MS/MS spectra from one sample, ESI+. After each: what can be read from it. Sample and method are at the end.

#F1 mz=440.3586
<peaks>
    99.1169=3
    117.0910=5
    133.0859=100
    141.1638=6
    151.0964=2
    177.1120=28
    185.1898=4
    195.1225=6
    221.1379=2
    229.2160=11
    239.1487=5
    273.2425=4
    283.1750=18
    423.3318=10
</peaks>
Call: Tentatively CCCCCCCCCCOCCOCCOCCOCCOCCOCCO or a related isomer (C22H46O7, [M+NH4]+). Class: Organooxygen compounds. Confidence 0.52. Retention time: 14.2 min.
Fragment ions: 423.3318: C22H47O7+ (NH3 lost); 283.1750: C12H27O7+; 239.1487: C10H23O6+; 229.2160: C14H29O2+; 195.1225: C8H19O5+; 177.1120: C8H17O4+; 141.1638: C10H21+; 133.0859: C6H13O3+; 117.0910: C6H13O2+
Candidates for C22H46O7 [M+NH4]+, with the chance of each: CCCCCCCCCCOCCOCCOCCOCCOCCOCCO: 40%; CC(C)CCCCCCCOCCOCCOCCOCCOCCOCCO: 5%; something else: 55%

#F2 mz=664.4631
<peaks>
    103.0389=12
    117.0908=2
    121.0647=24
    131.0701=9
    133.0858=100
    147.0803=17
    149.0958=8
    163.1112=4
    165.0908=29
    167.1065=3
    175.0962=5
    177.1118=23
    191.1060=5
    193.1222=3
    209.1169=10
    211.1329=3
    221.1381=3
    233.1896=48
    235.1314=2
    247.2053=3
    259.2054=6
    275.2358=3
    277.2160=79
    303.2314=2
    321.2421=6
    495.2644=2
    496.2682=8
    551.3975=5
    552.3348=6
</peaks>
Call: Tentatively Oxtoxynol-10, CC(C)(C)CC(C)(C)c1ccc(OCCOCCOCCOCCOCCOCCOCCOCCOCCOCCO)cc1 or a related isomer (C34H62O11, [M+NH4]+). Class: Benzene and substituted derivatives. Confidence 0.51. Retention time: 14.2 min.
Fragment ions: 552.3348: C26H50NO11+; 551.3975: C32H55O7+; 321.2421: C20H33O3+; 277.2160: C18H29O2+; 259.2054: C18H27O+; 233.1896: C16H25O+; 209.1169: C12H17O3+; 191.1060: C12H15O2+; 177.1118: C8H17O4+; 175.0962: C8H15O4+; 165.0908: C10H13O2+; 149.0958: C10H13O+; 147.0803: C10H11O+; 133.0858: C6H13O3+; 131.0701: C6H11O3+; 121.0647: C8H9O+; 103.0389: C4H7O3+
Candidates for C34H62O11 [M+NH4]+, with the chance of each: Oxtoxynol-10, CC(C)(C)CC(C)(C)c1ccc(OCCOCCOCCOCCOCCOCCOCCOCCOCCOCCO)cc1: 29%; CCCCCCCCc1ccc(OCCOCCOCCOCCOCCOCCOCCOCCOCCOCCO)cc1: 9%; CCCCCC(C)(C)c1ccc(OCCOCCOCCOCCOCCOCCOCCOCCOCCOCCO)cc1: 3%; something else: 59%

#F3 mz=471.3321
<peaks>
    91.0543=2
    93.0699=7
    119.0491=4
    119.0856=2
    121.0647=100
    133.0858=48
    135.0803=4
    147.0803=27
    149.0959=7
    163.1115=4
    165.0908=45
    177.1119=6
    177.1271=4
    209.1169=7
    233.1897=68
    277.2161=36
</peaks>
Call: Tentatively CC(C)(C)CC(C)(C)c1ccc(OCCOCCOCCOCCOCCOCCO)cc1 or a related isomer (C26H46O7, [M+H]+). Class: Benzene and substituted derivatives. Confidence 0.52. Retention time: 14.3 min.
Fragment ions: 277.2161: C18H29O2+; 233.1897: C16H25O+; 209.1169: C12H17O3+; 177.1271: C12H17O+; 165.0908: C10H13O2+; 149.0959: C10H13O+; 147.0803: C10H11O+; 121.0647: C8H9O+; 93.0699: C7H9+
Candidates for C26H46O7 [M+H]+, with the chance of each: CC(C)(C)CC(C)(C)c1ccc(OCCOCCOCCOCCOCCOCCO)cc1: 48%; something else: 52%

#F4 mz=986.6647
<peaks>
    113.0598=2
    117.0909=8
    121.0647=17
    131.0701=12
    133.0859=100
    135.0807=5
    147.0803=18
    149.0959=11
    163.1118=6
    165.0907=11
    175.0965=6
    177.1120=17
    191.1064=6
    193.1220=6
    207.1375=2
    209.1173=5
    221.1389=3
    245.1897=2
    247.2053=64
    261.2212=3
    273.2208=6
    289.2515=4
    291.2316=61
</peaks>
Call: Tentatively CCCCCCCCCc1ccc(OCCOCCOCCOCCOCCOCCOCCOCCOCCOCCOCCOCCOCCOCCOCCOCCOCCO)cc1 or a related isomer (C49H92O18, [M+NH4]+). Confidence 0.51. Retention time: 14.7 min.
Fragment ions: 291.2316: C19H31O2+; 273.2208: C19H29O+; 247.2053: C17H27O+; 209.1173: C12H17O3+; 193.1220: C12H17O2+; 191.1064: C12H15O2+; 177.1120: C8H17O4+; 175.0965: C8H15O4+; 165.0907: C10H13O2+; 163.1118: C11H15O+; 149.0959: C10H13O+; 147.0803: C10H11O+; 135.0807: C9H11O+; 133.0859: C6H13O3+; 131.0701: C6H11O3+; 121.0647: C8H9O+; 117.0909: C6H13O2+
Candidates for C49H92O18 [M+NH4]+, with the chance of each: CCCCCCCCCc1ccc(OCCOCCOCCOCCOCCOCCOCCOCCOCCOCCOCCOCCOCCOCCOCCOCCOCCO)cc1: 36%; something else: 64%

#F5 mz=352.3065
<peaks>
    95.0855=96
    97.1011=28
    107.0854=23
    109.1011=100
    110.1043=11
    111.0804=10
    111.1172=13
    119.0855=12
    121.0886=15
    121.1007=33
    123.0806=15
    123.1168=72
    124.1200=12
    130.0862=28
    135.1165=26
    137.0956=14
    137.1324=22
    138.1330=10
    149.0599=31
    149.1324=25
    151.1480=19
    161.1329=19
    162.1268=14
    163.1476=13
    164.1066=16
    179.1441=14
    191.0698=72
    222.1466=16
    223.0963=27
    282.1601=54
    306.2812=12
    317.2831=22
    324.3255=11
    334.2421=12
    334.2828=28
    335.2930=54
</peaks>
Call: Fragments with one fitting formula: 151.1480 C11H19+, 149.1324 C11H17+, 137.1324 C10H17+, 135.1165 C10H15+, 123.1168 C9H15+, 121.1007 C9H13+, 119.0855 C9H11+, 111.1172 C8H15+, 109.1011 C8H13+, 107.0854 C8H11+, 97.1011 C7H13+, 95.0855 C7H11+. Retention time: 14.9 min.

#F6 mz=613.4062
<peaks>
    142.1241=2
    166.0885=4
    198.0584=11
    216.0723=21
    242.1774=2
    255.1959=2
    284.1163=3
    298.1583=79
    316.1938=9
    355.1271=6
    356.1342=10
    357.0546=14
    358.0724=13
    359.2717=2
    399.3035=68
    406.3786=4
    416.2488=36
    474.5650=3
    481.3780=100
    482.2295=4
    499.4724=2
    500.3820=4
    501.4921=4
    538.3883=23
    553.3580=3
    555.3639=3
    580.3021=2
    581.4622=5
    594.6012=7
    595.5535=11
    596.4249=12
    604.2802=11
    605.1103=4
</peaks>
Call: Ion C32H57N2O9+, likely [M+H]+ of C32H56N2O9; structure open. A better scan would help confirm this. Confidence 0.72. Retention time: 15.0 min.
Fragment ions: 538.3883: C31H54O7+•; 481.3780: C31H49N2O2+; 416.2488: C20H36N2O7+•; 356.1342: C16H22NO8+; 298.1583: C22H20N+; 216.0723: C5H14NO8+

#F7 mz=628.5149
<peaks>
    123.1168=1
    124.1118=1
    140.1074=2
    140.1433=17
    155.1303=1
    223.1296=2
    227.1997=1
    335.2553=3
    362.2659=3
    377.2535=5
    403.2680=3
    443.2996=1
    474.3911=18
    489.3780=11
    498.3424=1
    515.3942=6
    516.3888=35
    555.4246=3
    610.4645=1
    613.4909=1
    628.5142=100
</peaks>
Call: Tentative formulas, best first: C36H70NO7+ (score 0.73, explains 92%). If C36H70NO7+: assigned ions: 555.4246 C32H59O7+, 516.3888 C28H54NO7+, 515.3942 C29H55O7+, 489.3780 C27H53O7+, 403.2680 C21H39O7+, 377.2535 C19H37O7+, 335.2553 C21H35O3+. Retention time: 15.7 min.

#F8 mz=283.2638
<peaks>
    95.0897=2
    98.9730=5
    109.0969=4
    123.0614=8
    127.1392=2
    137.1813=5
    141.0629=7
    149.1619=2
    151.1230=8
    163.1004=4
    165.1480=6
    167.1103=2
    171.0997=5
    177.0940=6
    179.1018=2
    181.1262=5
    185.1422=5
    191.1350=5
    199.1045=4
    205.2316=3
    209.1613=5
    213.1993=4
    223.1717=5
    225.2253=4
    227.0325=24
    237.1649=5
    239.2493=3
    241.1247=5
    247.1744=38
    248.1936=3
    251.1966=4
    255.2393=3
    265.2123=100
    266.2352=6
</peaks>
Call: Tentative composition C18H35O2+. A better scan would help confirm this. Much of the strong signal is not assigned to this ion. Retention time: 16.5 min.

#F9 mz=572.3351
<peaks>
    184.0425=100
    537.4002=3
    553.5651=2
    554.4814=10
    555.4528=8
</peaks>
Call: Tentative formulas, best first: C29H51NO8P+ (score 0.09, explains 42%). Retention time: 16.9 min.

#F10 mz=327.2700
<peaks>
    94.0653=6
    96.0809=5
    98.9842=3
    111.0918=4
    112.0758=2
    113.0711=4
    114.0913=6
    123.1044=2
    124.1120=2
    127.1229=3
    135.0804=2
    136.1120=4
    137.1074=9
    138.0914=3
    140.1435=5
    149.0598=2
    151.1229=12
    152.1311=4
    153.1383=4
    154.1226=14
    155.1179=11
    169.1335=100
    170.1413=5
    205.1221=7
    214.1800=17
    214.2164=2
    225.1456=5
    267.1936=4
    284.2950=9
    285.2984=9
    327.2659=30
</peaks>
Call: Fragments with one fitting formula: 96.0809 C6H10N+, 94.0653 C6H8N+. Retention time: 16.9 min.

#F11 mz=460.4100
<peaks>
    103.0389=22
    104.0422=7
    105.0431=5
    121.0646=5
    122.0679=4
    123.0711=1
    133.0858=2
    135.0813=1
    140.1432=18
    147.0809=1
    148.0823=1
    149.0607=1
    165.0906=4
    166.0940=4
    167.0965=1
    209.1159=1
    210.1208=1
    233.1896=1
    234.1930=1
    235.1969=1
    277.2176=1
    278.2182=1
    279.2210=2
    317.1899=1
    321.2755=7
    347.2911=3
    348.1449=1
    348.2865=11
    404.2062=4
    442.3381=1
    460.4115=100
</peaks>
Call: Fragments with one fitting formula: 140.1432 C9H18N+, 103.0389 C4H7O3+. Retention time: 17.0 min.

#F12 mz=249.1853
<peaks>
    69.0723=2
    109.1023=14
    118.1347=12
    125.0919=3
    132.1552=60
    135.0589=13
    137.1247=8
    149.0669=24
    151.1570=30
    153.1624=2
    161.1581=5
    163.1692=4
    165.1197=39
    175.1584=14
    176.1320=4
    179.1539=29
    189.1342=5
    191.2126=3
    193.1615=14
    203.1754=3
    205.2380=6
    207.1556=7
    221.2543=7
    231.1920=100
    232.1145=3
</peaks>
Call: The ion is C16H25O2+. A better scan would help confirm this. Much of the strong signal is not assigned to this ion. Retention time: 17.2 min.

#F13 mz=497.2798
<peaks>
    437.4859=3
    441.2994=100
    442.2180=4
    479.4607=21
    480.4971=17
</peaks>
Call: Tentative formulas, best first: C30H42O4P+ (score 0.08, explains 37%). Retention time: 17.6 min.

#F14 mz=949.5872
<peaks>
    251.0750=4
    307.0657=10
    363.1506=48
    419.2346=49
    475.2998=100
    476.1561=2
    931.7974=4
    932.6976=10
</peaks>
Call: Tentative composition C56H87O8P2+. A better scan would help confirm this. Confidence 0.81. Retention time: 17.9 min.

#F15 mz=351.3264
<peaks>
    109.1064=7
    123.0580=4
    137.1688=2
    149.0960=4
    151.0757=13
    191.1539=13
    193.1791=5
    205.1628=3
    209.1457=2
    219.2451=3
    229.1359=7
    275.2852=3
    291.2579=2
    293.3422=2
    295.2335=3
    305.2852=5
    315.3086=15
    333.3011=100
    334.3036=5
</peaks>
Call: Tentative composition C23H43O2+. A better scan would help confirm this. Much of the strong signal is not assigned to this ion. Retention time: 18.0 min.

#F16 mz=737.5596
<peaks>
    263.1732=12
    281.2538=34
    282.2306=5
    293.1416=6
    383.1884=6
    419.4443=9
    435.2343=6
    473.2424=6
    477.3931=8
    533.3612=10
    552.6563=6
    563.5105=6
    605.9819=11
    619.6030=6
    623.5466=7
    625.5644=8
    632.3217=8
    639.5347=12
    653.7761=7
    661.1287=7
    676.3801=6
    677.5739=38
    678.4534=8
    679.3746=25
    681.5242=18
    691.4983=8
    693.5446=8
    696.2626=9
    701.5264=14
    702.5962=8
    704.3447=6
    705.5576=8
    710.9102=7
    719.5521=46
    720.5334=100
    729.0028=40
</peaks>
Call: Precursor loses NH3 to 720.5334, H2O to 719.5521. Retention time: 18.4 min.

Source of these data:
Species: Homo sapiens
Instrument: LTQ Orbitrap Velos
Run details: method: lipidomics LC-MS/MS, HSST3 column, positive mode; time: 48 h; treatment: mock infection (control); material: primary lung fibroblasts
Data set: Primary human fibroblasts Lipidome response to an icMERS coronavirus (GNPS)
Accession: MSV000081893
